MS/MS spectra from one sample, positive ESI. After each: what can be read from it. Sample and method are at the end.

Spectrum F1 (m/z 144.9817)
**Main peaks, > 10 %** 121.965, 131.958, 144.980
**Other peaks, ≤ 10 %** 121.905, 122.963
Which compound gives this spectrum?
Reads as inorganic or metal-containing ion. (p = 0.80). Retention time: 732 s.

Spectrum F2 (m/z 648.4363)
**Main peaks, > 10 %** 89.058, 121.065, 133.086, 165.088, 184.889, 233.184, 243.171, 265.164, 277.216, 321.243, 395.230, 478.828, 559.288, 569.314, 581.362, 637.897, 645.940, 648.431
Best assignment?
Tentative composition C34H63O11+. The selected precursor is its M+1 isotope peak. Retention time: 733 s.

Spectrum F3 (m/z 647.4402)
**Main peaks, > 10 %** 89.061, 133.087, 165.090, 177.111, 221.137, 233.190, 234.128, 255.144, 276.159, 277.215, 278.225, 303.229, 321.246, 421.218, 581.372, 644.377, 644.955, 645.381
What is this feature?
Tentative composition C34H63O11+. This scan alone may not settle the call. (p = 0.70). Retention time: 735 s.
Ranked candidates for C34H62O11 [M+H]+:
Oxtoxynol-10, CC(C)(C)CC(C)(C)c1ccc(OCCOCCOCCOCCOCCOCCOCCOCCOCCOCCO)cc1: 0.09
CC(C)(C)c1ccc(OCCOCCOCCOCCOCCOCCOCCOCCOCCOCCO)c(C(C)(C)C)c1: 0.09
CCCCCCCCc1ccc(OCCOCCOCCOCCOCCOCCOCCOCCOCCOCCO)cc1: 0.03
CCCCCCCCc1ccc(C(O)COCCOCCOCCOCCOCCOCCOCCOCCOCCO)cc1: 0.03
CC(C)CCCCCc1ccc(OCCOCCOCCOCCOCCOCCOCCOCCOCCOCCO)cc1: 0.03
other: 0.73
Peak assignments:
89.061 C4H9O2+
133.087 C6H13O3+
165.090 C10H13O2+
177.111 C8H17O4+
221.137 C10H21O5+
233.190 C16H25O+
255.144 C10H23O7+
277.215 C18H29O2+
303.229 C20H31O2+

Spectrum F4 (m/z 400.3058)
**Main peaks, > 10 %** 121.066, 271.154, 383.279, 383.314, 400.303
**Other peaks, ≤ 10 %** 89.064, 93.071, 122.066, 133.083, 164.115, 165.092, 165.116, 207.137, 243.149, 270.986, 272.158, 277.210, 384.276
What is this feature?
Tentatively Triton X-45(n=4), CC(C)(C)CC(C)(C)c1ccc(OCCOCCOCCOCCO)cc1 (C22H38O5, [M+NH4]+). Class: Benzene and substituted derivatives. (p = 0.66). Retention time: 736 s.
Ranked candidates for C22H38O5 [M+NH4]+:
Triton X-45(n=4), CC(C)(C)CC(C)(C)c1ccc(OCCOCCOCCOCCO)cc1: 0.66
other: 0.34
Peak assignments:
121.066 C8H9O+
165.092 C10H13O2+
207.137 C13H19O2+
271.154 C14H23O5+
383.279 C22H39O5+ (NH3 lost)
384.276 C21H38NO5+ (CH4 lost)
400.303 precursor

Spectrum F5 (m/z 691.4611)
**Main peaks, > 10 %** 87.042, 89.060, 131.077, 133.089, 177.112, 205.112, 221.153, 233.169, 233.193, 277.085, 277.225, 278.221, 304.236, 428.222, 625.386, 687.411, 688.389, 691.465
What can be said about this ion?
Tentative composition C36H67O12+. This scan alone may not settle the call. Much of the strong signal is not assigned to this ion. Retention time: 738 s.

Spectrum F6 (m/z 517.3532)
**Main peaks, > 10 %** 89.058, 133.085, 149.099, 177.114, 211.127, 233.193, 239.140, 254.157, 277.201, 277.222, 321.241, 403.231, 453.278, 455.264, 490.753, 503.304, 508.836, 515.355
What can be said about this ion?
Tentative composition C31H49O6+. This scan alone may not settle the call. Much of the strong signal is not assigned to this ion. Retention time: 740 s.

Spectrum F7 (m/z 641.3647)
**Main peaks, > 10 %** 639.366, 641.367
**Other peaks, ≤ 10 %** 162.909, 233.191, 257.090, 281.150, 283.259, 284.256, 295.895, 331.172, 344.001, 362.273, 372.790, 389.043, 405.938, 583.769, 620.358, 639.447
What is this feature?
The ion is C32H58KO10+. Another ion of the same compound would help confirm this. Retention time: 741 s.

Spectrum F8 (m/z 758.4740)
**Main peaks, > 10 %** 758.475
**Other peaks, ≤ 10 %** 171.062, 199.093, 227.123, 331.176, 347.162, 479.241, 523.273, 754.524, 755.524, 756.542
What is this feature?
The ion is C32H72NO18+. Another ion of the same compound would help confirm this. Retention time: 743 s.

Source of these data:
Sample origin: Citrus sinensis
Instrument: maXis 4G
Study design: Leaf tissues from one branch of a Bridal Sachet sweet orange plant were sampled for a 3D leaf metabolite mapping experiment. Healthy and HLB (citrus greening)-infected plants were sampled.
Extract: ethanol (100%)
Material: leaf
Project: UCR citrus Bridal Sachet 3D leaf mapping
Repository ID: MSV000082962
